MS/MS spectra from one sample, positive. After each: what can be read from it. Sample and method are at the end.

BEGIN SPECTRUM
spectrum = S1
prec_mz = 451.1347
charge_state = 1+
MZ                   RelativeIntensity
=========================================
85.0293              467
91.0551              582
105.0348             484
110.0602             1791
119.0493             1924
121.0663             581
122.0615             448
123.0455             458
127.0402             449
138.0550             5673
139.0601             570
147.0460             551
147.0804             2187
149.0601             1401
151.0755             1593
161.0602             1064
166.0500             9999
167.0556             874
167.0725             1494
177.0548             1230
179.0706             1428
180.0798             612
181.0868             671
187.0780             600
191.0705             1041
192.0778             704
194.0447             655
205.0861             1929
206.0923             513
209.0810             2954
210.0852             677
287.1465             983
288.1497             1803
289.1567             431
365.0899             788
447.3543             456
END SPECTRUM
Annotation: Ion formula probably C20H23N2O10+. A better scan would help confirm this. (p = 0.71). Retention time: 126 s.
Chance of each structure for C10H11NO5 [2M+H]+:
  HDMBOA, COc1ccc2c(c1)OC(O)C(=O)N2OC, p=0.22
  4-hydroxy-2,7-dimethoxy-1,4-benzoxazin-3-one, COc1ccc2c(c1)OC(OC)C(=O)N2O, p=0.09
  other, p=0.69
Peak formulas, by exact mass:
  85.0293 C4H5O2+
  91.0551 C7H7+
  110.0602 C6H8NO+
  119.0493 C8H7O+
  138.0550 C7H8NO2+
  147.0804 C10H11O+
  149.0601 C9H9O2+
  151.0755 C9H11O2+
  161.0602 C10H9O2+
  166.0500 C8H8NO3+
  167.0725 C12H9N+•
  177.0548 C10H9O3+
  179.0706 C10H11O3+
  181.0868 C10H13O3+
  191.0705 C11H11O3+
  194.0447 C9H8NO4+
  205.0861 C12H13O3+
  209.0810 C11H13O4+

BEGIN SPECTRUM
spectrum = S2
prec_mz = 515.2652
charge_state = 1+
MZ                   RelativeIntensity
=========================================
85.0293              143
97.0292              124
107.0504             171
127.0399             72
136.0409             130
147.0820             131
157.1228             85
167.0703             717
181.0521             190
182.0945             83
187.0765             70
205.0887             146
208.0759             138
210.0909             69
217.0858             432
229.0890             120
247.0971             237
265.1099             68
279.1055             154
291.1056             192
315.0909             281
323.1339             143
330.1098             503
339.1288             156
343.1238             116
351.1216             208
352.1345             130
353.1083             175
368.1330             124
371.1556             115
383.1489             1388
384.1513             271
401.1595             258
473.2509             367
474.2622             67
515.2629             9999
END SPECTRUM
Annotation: Ion C28H36N4NaO4+, likely [M+Na]+ of C28H36N4O4; structure open. Another ion of the same compound would help confirm this. (p = 0.81). Retention time: 126 s.
Peak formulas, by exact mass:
  85.0293 C4H5O2+
  97.0292 C5H5O2+
  127.0399 C6H7O3+
  157.1228 C9H17O2+
  167.0703 C9H11O3+
  181.0521 C12H7NO+•
  182.0945 C11H13NNa+
  205.0887 C15H11N+•
  208.0759 C14H10NO+
  210.0909 C14H12NO+
  217.0858 C13H13O3+
  279.1055 C10H16N4NaO4+
  291.1056 C11H16N4NaO4+
  330.1098 C19H17NNaO3+ loss of C9H19N3O
  383.1489 C21H20N4NaO2+ loss of C7H16O2
  401.1595 C21H22N4NaO3+ loss of C7H14O
  473.2509 C26H34N4NaO3+ loss of C2H2O
  515.2629 C28H36N4NaO4+ precursor

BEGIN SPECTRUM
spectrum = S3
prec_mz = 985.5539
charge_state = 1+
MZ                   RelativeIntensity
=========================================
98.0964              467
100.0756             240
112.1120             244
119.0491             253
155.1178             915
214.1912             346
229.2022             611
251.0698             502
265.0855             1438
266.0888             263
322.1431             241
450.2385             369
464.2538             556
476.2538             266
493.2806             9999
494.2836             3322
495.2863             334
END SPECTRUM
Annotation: Ion formula probably C56H73N8O8+. (p = 0.62). Retention time: 127 s.
Peak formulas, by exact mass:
  98.0964 C6H12N+
  155.1178 C8H15N2O+
  229.2022 C11H25N4O+
  251.0698 C16H11O3+

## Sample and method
Sample origin: Zea mays with Bacillus subtilis
Mass spectrometer: Q-Exactive
Study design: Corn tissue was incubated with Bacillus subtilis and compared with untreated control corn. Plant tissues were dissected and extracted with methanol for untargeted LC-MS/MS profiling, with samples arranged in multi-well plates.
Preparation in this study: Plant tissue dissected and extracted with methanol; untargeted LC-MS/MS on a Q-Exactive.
Extract: methanol
Material: corn plant tissue
Treatment: Bacillus subtilis inoculation
Data set: Corn-Bacillus Interaction V
Repository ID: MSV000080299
